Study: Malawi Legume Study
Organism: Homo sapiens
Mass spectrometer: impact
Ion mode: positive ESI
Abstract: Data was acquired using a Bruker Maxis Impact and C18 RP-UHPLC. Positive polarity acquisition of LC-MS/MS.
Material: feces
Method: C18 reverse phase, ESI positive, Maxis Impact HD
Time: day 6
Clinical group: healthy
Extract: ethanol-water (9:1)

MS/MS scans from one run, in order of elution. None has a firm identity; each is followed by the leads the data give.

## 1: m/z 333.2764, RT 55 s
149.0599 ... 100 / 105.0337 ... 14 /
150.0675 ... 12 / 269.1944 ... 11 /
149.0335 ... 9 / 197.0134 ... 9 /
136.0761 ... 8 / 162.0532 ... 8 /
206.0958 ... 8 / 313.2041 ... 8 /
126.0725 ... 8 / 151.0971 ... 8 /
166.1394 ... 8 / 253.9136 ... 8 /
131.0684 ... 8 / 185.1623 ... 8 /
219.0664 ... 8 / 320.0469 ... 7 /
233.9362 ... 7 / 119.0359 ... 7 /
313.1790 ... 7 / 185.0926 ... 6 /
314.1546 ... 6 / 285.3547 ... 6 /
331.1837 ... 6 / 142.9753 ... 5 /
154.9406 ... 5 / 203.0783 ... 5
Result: Formula candidates: C17H37N2O4+ 0.10. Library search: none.

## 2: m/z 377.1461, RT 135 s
377.1467 ... 100 [C17H21N4O6+ precursor] / 243.0894 ... 46 /
172.0887 ... 11 / 244.0905 ... 8 /
216.0783 ... 6 / 198.0685 ... 5 /
99.0451 ... 3 [C5H7O2+] / 355.1999 ... 3 /
341.1452 ... 3 / 149.0630 ... 2 /
200.0807 ... 2 [C11H10N3O+] / 170.0699 ... 2 /
294.9753 ... 2 / 280.1346 ... 2 /
293.0272 ... 2 / 359.1415 ... 2 /
75.0430 ... 2 / 234.0476 ... 2 /
274.8906 ... 2 / 164.9331 ... 2 /
288.0179 ... 2 / 335.9605 ... 2 /
359.0816 ... 2 / 97.0677 ... 2 /
177.0500 ... 2 / 123.1137 ... 2 /
224.9458 ... 2 / 312.1485 ... 2
Result: Likely Riboflavin, Cc1cc2nc3c(=O)[nH]c(=O)nc-3n(CC(O)C(O)C(O)CO)c2cc1C (C17H20N4O6, [M+H]+). Likely class: Pteridines and derivatives.
Chance of each structure for C17H20N4O6 [M+H]+: Riboflavin, Cc1cc2nc3c(=O)[nH]c(=O)nc-3n(CC(O)C(O)C(O)CO)c2cc1C: 0.90; other: 0.10

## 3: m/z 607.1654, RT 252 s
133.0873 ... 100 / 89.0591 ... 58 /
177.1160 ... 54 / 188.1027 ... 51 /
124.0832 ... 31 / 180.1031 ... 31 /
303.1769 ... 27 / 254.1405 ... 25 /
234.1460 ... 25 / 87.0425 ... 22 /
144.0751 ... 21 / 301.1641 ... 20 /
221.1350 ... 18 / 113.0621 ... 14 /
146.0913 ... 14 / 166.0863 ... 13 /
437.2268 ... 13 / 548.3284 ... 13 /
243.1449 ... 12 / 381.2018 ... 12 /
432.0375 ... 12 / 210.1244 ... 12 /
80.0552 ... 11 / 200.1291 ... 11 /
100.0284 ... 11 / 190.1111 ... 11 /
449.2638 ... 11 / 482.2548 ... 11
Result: By mass alone: 146.0913 C5H12N3O2+, 89.0591 C4H9O2+. Often a marker: 89.0591 (polyethylene glycol unit); isomers are possible. No confident formula. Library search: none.

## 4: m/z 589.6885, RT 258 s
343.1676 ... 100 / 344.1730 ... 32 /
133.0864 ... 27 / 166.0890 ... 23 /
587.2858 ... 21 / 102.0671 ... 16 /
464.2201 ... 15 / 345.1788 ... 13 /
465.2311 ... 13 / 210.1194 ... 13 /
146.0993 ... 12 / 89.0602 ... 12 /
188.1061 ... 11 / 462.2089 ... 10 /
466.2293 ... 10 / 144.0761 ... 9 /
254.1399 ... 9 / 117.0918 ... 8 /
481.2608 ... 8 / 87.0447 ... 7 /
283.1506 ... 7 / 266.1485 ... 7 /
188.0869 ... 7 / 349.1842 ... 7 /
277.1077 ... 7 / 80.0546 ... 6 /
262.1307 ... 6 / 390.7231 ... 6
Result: By mass alone: 144.0761 C5H10N3O2+, 117.0918 C6H13O2+, 89.0602 C4H9O2+, 87.0447 C4H7O2+. No confident formula. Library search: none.

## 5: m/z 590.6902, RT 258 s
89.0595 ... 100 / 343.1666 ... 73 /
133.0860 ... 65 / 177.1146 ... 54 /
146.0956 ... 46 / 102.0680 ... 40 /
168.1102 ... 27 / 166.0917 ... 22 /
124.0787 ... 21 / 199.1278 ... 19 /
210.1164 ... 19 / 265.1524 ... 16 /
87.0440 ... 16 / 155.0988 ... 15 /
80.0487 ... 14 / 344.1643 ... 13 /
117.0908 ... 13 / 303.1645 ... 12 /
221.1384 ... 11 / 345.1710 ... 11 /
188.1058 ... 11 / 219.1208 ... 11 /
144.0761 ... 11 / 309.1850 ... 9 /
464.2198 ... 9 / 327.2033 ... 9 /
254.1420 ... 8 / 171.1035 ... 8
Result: By mass alone: 144.0761 C5H10N3O2+, 89.0595 C4H9O2+, 87.0440 C4H7O2+. Often a marker: 89.0595 (polyethylene glycol unit); isomers are possible. No confident formula. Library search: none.

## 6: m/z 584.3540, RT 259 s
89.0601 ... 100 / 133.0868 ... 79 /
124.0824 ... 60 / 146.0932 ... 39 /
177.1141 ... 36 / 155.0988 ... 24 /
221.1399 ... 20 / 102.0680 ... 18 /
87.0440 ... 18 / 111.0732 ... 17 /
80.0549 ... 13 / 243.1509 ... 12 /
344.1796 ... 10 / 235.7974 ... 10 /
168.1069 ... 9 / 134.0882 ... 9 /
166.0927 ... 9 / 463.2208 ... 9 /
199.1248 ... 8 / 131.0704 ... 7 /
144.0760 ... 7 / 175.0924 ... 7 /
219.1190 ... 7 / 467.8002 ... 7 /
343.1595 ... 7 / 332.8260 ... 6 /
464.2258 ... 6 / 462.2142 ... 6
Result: By mass alone: 144.0760 C5H10N3O2+, 89.0601 C4H9O2+, 87.0440 C4H7O2+. Often a marker: 89.0601 (polyethylene glycol unit); isomers are possible. No confident formula. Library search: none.

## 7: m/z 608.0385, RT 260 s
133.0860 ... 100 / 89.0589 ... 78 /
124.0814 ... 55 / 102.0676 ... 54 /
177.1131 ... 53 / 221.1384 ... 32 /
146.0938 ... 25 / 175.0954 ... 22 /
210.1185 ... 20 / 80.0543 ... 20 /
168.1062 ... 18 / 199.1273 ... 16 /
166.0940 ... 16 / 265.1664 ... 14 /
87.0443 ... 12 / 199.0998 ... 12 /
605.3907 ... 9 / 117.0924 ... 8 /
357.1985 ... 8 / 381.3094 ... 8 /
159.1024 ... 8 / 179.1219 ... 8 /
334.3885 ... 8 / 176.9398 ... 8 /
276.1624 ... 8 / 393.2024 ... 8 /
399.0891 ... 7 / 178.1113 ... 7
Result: By mass alone: 159.1024 C8H15O3+, 89.0589 C4H9O2+, 87.0443 C4H7O2+. Often a marker: 89.0589 (polyethylene glycol unit); isomers are possible. No confident formula. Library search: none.

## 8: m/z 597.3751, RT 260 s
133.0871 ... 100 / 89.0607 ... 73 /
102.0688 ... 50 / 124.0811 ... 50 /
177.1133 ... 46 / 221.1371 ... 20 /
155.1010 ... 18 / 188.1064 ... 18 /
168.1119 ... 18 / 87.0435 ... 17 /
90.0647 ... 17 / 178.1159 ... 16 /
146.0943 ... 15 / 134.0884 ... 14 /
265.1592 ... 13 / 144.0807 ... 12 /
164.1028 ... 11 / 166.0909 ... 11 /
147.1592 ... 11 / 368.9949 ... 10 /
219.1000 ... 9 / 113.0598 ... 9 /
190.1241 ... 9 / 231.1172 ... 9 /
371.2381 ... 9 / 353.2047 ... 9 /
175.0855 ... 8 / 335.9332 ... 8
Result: By mass alone: 147.1592 C6H19N4+, 144.0807 C10H10N+, 89.0607 C4H9O2+, 87.0435 C4H7O2+. Often a marker: 89.0607 (polyethylene glycol unit); isomers are possible. No confident formula. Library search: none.
